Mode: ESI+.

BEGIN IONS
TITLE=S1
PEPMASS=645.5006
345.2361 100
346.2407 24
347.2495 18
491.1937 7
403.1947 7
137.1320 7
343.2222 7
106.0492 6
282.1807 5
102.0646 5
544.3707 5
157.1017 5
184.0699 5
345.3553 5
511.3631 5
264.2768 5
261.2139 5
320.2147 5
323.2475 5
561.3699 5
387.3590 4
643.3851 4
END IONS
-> Small ions: 157.1017 C12H13+, 137.1320 C10H17+, 106.0492 C3H8NO3+, 102.0646 C3H8N3O+. No confident formula. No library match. RT 7.6 min.

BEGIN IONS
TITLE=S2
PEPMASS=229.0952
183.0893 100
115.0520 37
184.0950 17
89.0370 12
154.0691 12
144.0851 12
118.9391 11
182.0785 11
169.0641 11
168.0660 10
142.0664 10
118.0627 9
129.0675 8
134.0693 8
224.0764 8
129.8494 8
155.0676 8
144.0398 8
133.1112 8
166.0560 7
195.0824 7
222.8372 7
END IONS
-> Best ion formula, uncertain: C13H13N2O2+. This scan alone may not settle the call. RT 3.1 min.

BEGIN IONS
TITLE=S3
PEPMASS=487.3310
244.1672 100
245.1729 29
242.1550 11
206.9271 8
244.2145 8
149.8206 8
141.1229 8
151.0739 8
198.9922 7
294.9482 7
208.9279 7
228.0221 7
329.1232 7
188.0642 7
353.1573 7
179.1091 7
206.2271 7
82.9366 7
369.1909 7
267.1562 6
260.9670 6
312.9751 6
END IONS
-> Best ion formula, uncertain: C32H43N2O2+. RT 5.4 min.
Fragment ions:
  151.0739 = C9H11O2+
  242.1550 = C16H20NO+
  244.1672 = C16H22NO+

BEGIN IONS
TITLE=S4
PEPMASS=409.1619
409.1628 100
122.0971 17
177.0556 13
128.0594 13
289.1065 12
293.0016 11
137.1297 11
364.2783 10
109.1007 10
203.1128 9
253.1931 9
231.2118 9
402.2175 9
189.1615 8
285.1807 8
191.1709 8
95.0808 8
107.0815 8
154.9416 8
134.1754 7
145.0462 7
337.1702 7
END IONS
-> Best ion formula, uncertain: C22H26NaO6+. RT 5.7 min.

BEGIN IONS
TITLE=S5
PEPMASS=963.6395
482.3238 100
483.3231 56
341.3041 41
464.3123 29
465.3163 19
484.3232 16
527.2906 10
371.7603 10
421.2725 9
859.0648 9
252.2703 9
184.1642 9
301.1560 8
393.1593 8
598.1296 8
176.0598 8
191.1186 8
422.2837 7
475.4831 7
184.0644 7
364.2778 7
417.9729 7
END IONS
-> Best ion formula, uncertain: C46H97N2O14P2+. This scan alone may not settle the call. RT 7.4 min.
Fragment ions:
  176.0598 = C3H16NO3P2+
  475.4831 = C33H63O+

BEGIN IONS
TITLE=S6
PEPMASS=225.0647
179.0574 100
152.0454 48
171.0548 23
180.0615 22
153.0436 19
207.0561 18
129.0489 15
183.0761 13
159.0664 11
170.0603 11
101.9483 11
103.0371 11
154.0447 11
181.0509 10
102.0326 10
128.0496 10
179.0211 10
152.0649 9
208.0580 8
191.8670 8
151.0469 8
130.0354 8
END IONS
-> [M+H]+ of C13H8N2O2; best candidate, uncertain: phenazine-1-carboxylic acid, O=C(O)c1cccc2nc3ccccc3nc12. RT 4.7 min.

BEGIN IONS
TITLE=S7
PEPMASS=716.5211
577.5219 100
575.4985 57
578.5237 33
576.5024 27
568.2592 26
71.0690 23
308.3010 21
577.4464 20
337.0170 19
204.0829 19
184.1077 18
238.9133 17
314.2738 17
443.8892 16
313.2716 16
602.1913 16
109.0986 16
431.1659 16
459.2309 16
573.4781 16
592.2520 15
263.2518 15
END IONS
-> Best ion formula, uncertain: C39H75NO8P+. RT 6.8 min.

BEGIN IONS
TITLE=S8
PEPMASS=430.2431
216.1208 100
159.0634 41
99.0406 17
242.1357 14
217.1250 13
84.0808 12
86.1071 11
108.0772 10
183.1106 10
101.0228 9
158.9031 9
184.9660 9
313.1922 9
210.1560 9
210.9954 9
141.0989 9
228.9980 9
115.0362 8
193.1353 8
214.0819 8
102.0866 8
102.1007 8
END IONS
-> Best ion formula, uncertain: C21H36NO8+. This scan alone may not settle the call. RT 3.8 min.
Fragment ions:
  84.0808 = C5H10N+
  101.0228 = C4H5O3+
  159.0634 = C7H11O4+
  216.1208 = C10H18NO4+
  228.9980 = C8H5O8+
  242.1357 = C12H20NO4+

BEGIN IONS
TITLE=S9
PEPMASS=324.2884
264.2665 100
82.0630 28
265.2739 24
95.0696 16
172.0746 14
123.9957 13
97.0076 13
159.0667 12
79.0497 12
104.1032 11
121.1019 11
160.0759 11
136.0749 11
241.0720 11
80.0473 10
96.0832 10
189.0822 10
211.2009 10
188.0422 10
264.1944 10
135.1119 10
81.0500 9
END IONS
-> Best ion formula, uncertain: C20H38NO2+. RT 7.4 min.

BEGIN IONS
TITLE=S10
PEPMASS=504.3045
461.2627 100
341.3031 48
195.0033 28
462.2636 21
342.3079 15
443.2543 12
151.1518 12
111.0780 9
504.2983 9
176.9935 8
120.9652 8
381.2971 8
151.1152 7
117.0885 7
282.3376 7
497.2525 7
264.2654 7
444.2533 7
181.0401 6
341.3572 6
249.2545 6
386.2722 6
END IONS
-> Tentatively the lipid LPE 18:0 (C23H48NO7P, [M+Na]+). RT 7.3 min.
Fragment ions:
  111.0780 = C5H12NaO+
  341.3031 = C21H41O3+
  381.2971 = C21H42NaO4+
  443.2543 = C21H41NaO6P+ (C2H7NO lost)
  461.2627 = C21H43NaO7P+ (C2H5N lost)
  504.2983 = C23H48NNaO7P+ precursor

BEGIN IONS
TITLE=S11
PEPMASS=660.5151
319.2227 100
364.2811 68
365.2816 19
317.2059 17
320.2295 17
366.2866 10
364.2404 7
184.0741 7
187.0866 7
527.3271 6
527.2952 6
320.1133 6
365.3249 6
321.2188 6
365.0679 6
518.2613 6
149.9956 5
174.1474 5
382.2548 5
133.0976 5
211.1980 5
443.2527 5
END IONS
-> Best ion formula, uncertain: C40H70NO6+. This scan alone may not settle the call. Some main peaks are unassigned, so the spectrum may be mixed. RT 7.4 min.

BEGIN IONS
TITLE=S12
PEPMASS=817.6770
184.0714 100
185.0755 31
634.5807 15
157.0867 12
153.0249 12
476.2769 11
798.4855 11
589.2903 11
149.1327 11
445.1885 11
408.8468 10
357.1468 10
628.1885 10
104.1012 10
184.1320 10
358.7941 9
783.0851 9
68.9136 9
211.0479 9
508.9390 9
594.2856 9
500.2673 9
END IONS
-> Tentatively the lipid PC O-38:2 (C46H90NO7P, [M+NH4]+). RT 6.6 min.
Fragment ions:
  149.1327 = C11H17+
  157.0867 = C8H13O3+
  184.1320 = C10H18NO2+

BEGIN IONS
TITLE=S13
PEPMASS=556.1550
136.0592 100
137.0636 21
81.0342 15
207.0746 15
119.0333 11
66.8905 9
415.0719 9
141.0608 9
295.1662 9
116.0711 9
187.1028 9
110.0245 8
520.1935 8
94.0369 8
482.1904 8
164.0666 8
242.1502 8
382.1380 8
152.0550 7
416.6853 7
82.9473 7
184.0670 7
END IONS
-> Best ion formula, uncertain: C20H27N7O10P+. RT 2.7 min.
Candidates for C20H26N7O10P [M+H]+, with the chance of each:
  Cc1cn(C2CC(OP(=O)(O)OCC3OC(n4cnc5c(N)ncnc54)CC3O)C(CO)O2)c(=O)[nH]c1=O (0.38)
  other (0.62)
Fragment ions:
  81.0342 = C5H5O+
  110.0245 = C5H4NO2+
  116.0711 = C5H10NO2+
  119.0333 = C4H7O4+
  136.0592 = C4H10NO4+
  415.0719 = C13H16N6O8P+

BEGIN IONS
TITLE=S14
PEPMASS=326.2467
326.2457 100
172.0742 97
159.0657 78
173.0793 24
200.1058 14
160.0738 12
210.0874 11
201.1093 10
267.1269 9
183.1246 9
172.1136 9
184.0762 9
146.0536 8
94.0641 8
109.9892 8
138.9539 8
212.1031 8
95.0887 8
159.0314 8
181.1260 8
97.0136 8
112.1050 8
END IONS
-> Ion C22H32NO+, likely [M+H]+ of C22H31NO; structure open. RT 7.3 min.

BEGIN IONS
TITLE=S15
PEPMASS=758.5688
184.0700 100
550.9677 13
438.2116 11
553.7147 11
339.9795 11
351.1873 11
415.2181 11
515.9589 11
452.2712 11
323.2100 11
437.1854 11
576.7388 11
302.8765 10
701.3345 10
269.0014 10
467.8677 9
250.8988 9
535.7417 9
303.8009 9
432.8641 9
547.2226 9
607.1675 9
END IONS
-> The ion is C42H81NO8P+. RT 6.3 min.

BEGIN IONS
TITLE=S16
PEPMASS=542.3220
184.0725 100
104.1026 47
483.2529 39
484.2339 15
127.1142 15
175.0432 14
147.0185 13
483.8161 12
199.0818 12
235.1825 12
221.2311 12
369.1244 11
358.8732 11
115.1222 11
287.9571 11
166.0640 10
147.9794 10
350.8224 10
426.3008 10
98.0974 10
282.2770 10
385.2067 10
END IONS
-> Best ion formula, uncertain: C28H49NO7P+. RT 6.5 min.

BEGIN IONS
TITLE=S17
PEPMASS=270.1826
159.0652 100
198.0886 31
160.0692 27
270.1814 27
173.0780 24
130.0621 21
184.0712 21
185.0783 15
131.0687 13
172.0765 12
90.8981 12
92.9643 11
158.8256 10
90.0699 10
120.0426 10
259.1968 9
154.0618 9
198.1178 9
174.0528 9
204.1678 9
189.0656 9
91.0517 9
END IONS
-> The ion is C18H24NO+. This scan alone may not settle the call. Some main peaks are unassigned, so the spectrum may be mixed. RT 5.7 min.

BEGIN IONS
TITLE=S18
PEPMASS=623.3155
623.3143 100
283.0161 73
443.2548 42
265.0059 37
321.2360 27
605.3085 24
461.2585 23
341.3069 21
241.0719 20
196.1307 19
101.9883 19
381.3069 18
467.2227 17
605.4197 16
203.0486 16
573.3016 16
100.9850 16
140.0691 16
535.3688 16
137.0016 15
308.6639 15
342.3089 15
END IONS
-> The ion is C27H53NaO12P+. This scan alone may not settle the call. RT 7.1 min.

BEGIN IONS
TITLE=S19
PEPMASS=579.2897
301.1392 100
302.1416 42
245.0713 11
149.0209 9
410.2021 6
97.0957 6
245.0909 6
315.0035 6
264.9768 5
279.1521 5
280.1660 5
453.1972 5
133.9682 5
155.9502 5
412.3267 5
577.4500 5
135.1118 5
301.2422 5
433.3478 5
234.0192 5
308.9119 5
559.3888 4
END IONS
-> Best ion formula, uncertain: C32H44NaO8+. This scan alone may not settle the call. RT 7.3 min.
Fragment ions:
  149.0209 = C6H6NaO3+
  245.0909 = C16H14NaO+
  301.1392 = C16H22NaO4+

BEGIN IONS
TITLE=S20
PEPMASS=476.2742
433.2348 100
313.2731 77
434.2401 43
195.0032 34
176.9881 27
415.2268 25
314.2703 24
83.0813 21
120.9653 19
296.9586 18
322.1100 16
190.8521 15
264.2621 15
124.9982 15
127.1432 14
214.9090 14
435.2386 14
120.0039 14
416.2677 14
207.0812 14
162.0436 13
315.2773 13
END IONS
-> Tentatively the lipid LPE 16:0 (C21H44NO7P, [M+Na]+). RT 6.7 min.
Fragment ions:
  313.2731 = C19H37O3+
  314.2703 = C18H36NO3+
  433.2348 = C19H39NaO7P+ (C2H5N lost)

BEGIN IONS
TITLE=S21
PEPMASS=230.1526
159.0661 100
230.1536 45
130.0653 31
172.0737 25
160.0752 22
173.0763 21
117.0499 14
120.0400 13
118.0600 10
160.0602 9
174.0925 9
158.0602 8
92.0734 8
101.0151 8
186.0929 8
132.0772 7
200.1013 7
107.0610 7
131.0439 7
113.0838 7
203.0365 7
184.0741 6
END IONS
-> Ion C15H20NO+, likely [M+H]+ of C15H19NO; structure open. Class: Quinolines and derivatives. RT 5.0 min.
Candidates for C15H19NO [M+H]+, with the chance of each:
  2-hexyl-1H-quinolin-4-one, CCCCCCc1cc(=O)c2ccccc2[nH]1 (in silico) (0.11)
  2-(2,3-dimethylbutyl)quinoline-4-one, CC(C)C(C)Cc1cc(=O)c2ccccc2[nH]1 (0.03)
  other (0.86)
Fragment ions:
  130.0653 = C9H8N+
  158.0602 = C10H8NO+ (C5H12 lost)
  160.0752 = C10H10NO+ (C5H10 lost)
  172.0737 = C11H10NO+ (C4H10 lost)
  230.1536 = C15H20NO+ precursor

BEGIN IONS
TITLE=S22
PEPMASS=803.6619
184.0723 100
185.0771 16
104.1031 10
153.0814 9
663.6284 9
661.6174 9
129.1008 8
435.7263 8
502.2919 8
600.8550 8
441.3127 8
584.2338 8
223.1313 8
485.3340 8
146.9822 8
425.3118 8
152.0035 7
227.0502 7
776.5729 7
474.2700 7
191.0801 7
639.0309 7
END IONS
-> Likely the lipid SM 40:1;O3 (C45H91N2O7P, [M+H]+). RT 6.9 min.
Fragment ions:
  129.1008 = C6H13N2O+
  191.0801 = C10H11N2O2+
  223.1313 = C13H19O3+
  485.3340 = C22H50N2O7P+

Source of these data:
Study organism: Homo sapiens
Acquired on: maXis
Preparation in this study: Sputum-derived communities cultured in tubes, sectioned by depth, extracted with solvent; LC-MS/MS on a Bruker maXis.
Material: sputum culture section
Treatment: untreated
Title: 3D WinCF Tubes
Repository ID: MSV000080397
